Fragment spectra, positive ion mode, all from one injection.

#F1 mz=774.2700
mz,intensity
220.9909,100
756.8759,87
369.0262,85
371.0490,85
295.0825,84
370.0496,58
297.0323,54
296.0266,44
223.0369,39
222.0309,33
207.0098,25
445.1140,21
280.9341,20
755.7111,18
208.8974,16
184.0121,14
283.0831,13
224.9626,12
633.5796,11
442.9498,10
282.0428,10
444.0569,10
Likely siloxane background ion. A better scan would help confirm this. RT 23.8 min.

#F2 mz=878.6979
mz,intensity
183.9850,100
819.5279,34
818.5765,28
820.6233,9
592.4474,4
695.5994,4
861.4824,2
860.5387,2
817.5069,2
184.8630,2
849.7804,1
Ion formula probably C52H97NO7P+. A better scan would help confirm this. Some main peaks are unassigned, so the spectrum may be mixed. RT 24.0 min.

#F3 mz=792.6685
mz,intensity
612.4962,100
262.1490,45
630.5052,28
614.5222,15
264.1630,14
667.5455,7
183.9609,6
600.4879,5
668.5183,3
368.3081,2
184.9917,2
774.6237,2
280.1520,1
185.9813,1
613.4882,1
Ion formula C48H90NO7+; adduct and structure open. A better scan would help confirm this. RT 23.6 min.

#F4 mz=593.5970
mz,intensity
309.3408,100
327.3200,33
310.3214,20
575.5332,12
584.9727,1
Ion formula C38H77N2O2+; adduct and structure open. A better scan would help confirm this. RT 23.9 min.

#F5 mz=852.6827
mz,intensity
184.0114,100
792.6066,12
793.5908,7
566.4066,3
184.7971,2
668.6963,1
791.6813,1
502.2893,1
Ion formula probably C50H95NO7P+. A better scan would help confirm this. RT 23.9 min.

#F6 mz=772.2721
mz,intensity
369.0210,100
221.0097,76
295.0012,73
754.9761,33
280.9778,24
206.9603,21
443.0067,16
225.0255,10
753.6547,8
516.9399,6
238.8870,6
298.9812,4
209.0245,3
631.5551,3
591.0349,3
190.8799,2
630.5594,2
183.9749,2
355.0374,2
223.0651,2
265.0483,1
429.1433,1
Likely siloxane background ion. A better scan would help confirm this. RT 23.8 min.

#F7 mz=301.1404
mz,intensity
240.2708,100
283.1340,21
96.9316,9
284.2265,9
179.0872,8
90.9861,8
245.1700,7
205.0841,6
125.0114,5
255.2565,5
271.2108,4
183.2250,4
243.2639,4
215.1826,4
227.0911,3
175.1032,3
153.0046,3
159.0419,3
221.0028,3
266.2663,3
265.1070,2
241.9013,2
Ion formula C16H22NaO4+; adduct and structure open. This ion alone may not settle the call. RT 23.6 min.

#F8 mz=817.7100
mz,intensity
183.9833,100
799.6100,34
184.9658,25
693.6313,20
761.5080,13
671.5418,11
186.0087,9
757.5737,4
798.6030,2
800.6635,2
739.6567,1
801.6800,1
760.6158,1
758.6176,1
Ion formula probably C47H98N2O6P+. A better scan would help confirm this. Some main peaks are unassigned, so the spectrum may be mixed. RT 24.1 min.

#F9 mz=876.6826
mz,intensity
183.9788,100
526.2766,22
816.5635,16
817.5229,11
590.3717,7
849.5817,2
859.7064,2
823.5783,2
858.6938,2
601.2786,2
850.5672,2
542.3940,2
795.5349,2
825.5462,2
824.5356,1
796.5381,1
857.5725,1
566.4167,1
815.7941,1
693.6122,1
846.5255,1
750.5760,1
Likely the lipid PC O-44:6 (C52H94NO7P, [M+H]+). A better scan would help confirm this. RT 23.7 min.

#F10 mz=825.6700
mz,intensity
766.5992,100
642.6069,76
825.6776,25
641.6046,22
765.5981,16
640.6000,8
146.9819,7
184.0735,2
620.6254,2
Neutral losses: C3H9N to 766.5992. Ion formula probably C46H93N2NaO6P+. What was isolated is the M+2 isotope of that ion. RT 23.7 min.

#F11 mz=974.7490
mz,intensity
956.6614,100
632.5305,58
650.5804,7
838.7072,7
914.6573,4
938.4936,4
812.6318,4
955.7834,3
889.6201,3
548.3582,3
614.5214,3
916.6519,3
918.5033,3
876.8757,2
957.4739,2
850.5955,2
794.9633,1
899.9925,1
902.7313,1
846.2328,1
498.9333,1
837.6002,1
Ion formula probably C54H104NO13+. A better scan would help confirm this. Some main peaks are unassigned, so the spectrum may be mixed. RT 24.0 min.

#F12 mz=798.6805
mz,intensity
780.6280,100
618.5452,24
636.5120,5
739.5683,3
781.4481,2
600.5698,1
Ion formula C47H92NO8+; adduct and structure open. A better scan would help confirm this. Some main peaks are unassigned, so the spectrum may be mixed. RT 24.0 min.

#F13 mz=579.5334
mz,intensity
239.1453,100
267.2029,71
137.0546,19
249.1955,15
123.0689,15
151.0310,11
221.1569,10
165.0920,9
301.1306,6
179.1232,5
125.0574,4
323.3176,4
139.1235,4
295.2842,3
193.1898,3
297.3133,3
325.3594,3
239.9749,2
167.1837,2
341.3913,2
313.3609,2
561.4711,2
Ion formula C37H71O4+; adduct and structure open. A better scan would help confirm this. RT 24.1 min.

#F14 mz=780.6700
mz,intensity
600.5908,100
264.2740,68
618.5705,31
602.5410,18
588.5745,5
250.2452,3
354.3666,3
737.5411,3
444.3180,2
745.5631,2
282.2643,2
Ion formula C47H90NO7+; adduct and structure open. A better scan would help confirm this. RT 24.0 min.

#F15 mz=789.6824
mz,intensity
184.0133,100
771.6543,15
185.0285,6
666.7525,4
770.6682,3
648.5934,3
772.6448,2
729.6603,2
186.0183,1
Likely formula C45H93N2O6P ([M+H]+, ion C45H94N2O6P+). A better scan would help confirm this. RT 23.8 min.

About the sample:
Species: Homo sapiens
MS platform: LTQ Velos ETD
Study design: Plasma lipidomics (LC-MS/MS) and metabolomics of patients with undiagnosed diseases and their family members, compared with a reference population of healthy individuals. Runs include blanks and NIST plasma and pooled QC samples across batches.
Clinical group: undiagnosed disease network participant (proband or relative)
Material: blood plasma
Method: LC-MS/MS lipidomics, positive mode
Data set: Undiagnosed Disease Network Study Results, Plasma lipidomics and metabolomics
